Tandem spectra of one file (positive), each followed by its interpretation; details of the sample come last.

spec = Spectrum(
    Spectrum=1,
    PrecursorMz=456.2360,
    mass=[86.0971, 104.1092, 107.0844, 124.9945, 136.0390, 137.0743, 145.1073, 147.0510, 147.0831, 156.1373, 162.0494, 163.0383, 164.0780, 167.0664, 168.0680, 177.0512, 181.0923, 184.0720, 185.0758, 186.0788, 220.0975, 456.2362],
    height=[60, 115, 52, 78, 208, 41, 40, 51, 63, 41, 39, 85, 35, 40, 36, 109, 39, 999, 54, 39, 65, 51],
    label=["C5H12N+", "", "", "", "C7H6NO2+", "", "", "", "", "C9H18NO+", "", "C9H7O3+", "", "", "", "", "", "C9H12O4+•", "", "", "C12H14NO3+", "C19H39NO9P+ precursor"]
)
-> Likely formula C19H38NO9P ([M+H]+, ion C19H39NO9P+). Likely class: Glycerophospholipids. This scan alone may not settle the call. Retention 4.0 min.

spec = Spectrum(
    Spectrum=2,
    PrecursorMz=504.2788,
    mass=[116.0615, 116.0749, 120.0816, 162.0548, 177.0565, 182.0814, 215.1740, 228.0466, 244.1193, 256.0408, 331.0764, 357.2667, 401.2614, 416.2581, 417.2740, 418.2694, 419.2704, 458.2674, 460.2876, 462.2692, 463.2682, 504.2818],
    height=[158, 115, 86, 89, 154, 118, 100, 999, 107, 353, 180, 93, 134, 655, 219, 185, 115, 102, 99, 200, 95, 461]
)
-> Neutral losses: C2H2O to 462.2692. No formula scored well. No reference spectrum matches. Retention 3.9 min.

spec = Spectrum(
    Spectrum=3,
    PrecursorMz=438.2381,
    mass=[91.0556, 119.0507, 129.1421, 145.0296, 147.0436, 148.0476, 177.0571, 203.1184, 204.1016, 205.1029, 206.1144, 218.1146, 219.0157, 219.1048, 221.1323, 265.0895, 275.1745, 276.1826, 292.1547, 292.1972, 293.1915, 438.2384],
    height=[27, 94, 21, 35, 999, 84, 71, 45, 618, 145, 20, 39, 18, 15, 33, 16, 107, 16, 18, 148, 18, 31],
    label=["", "", "", "", "C9H7O2+ coumaroyl acylium", "", "", "C12H15N2O+", "C12H14NO2+", "", "", "", "", "", "", "", "C16H23N2O2+", "", "", "", "", "C25H32N3O4+ precursor"]
)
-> Likely Dicoumaroyl Spermidine, O=C(C=Cc1ccc(O)cc1)NCCCCNCCCNC(=O)C=Cc1ccc(O)cc1 (C25H31N3O4, [M+H]+). Retention 3.8 min.
Chance of each structure for C25H31N3O4 [M+H]+: Dicoumaroyl Spermidine, O=C(C=Cc1ccc(O)cc1)NCCCCNCCCNC(=O)C=Cc1ccc(O)cc1, p=0.76; O=C1CC(c2ccc(O)cc2)NCCCN(C(=O)C=Cc2ccc(O)cc2)CCCCN1, p=0.07; something else, p=0.17

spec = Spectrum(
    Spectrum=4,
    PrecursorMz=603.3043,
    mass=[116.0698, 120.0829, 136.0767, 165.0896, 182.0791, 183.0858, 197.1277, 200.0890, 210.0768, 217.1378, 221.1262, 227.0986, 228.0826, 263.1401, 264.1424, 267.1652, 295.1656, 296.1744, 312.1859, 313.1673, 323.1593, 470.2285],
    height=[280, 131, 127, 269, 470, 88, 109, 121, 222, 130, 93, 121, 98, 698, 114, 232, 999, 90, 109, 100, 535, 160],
    label=["C5H10NO2+", "", "", "C8H11N3O+•", "", "C6H15O6+", "C10H17N2O2+", "", "C10H12NO4+", "", "", "C5H15N4O6+", "C5H14N3O7+", "C14H19N2O3+", "", "C9H23N4O5+", "C15H23N2O4+", "C18H22N3O+", "C24H24+•", "", "C16H23N2O5+", "C25H32N3O6+"]
)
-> Likely formula C30H42N4O9 ([M+H]+, ion C30H43N4O9+). This scan alone may not settle the call. Retention 4.1 min.

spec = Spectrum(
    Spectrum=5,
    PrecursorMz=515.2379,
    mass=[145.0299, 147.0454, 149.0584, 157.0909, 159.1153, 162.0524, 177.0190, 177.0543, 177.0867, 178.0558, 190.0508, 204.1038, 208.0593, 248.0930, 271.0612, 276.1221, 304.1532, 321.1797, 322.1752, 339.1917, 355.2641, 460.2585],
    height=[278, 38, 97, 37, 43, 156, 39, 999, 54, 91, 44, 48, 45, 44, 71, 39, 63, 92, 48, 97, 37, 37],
    label=["", "", "", "", "", "", "", "C10H9O3+", "C6H13N2O4+", "", "C10H8NO3+", "", "C10H10NO4+", "", "C15H11O5+", "", "C17H22NO4+", "C17H25N2O4+", "", "C17H27N2O5+", "", ""]
)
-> Best ion formula, uncertain: C27H35N2O8+. Retention 4.1 min.

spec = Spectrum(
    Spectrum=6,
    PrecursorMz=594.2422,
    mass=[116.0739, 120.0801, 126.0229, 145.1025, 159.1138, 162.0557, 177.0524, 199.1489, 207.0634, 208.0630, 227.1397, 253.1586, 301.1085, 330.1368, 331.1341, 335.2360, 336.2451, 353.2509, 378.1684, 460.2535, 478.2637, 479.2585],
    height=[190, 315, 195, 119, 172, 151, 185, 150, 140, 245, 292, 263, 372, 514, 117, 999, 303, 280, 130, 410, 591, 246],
    label=["", "C8H10N+", "", "", "", "C9H8NO2+", "", "C15H19+", "", "C7H14NO4S+", "", "C18H21O+", "", "C15H24NO5S+", "", "C24H31O+", "C24H32O+•", "C21H37O2S+", "", "", "", ""]
)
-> Best ion formula, uncertain: C26H44NO10S2+. This scan alone may not settle the call. Retention 4.0 min.

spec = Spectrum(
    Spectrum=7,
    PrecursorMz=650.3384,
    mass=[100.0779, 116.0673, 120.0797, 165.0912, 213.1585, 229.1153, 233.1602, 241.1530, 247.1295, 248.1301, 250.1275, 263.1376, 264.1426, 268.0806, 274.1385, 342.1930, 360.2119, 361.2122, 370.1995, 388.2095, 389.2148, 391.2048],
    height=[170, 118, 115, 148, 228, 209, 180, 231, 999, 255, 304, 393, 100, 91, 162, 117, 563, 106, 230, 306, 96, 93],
    label=["", "", "C8H10N+", "C10H13O2+", "", "C5H17N4O6+", "C9H21N4O3+", "C10H19N5O2+•", "C10H19N2O5+", "", "C10H20NO6+", "", "", "C12H14NO6+", "C11H20N3O5+", "C18H24N5O2+", "C16H30N3O6+", "C20H29N2O4+", "", "", "", "C12H31N4O10+"]
)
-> Likely formula C31H47N5O10 ([M+H]+, ion C31H48N5O10+). Retention 3.9 min.

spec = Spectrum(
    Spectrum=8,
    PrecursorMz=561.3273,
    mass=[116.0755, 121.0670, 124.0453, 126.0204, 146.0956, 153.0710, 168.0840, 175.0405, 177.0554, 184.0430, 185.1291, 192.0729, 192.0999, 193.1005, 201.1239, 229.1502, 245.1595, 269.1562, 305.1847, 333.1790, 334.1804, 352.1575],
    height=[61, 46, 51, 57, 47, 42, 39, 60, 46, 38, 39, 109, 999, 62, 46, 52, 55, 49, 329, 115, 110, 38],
    label=["", "", "", "", "C10H12N+", "", "", "", "C10H9O3+", "", "", "", "", "", "C9H17N2O3+", "", "C10H21N4O3+", "", "C17H25N2O3+", "C18H25N2O4+", "", ""]
)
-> Likely formula C29H44N4O7 ([M+H]+, ion C29H45N4O7+). This scan alone may not settle the call. Retention 4.1 min.

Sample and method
Source: Mus musculus
Acquired on: maXis
Study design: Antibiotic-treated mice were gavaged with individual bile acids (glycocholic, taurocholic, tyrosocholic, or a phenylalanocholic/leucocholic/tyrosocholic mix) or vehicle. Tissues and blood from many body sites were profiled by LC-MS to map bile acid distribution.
Treatment: gavage of Taurocholic acid
Background: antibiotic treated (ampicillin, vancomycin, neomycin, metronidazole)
Health: healthy
Extract: methanol-water (7:3)
Material: feces
Method: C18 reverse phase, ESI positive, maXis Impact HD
Title: Antibiotic Mice All Tissue
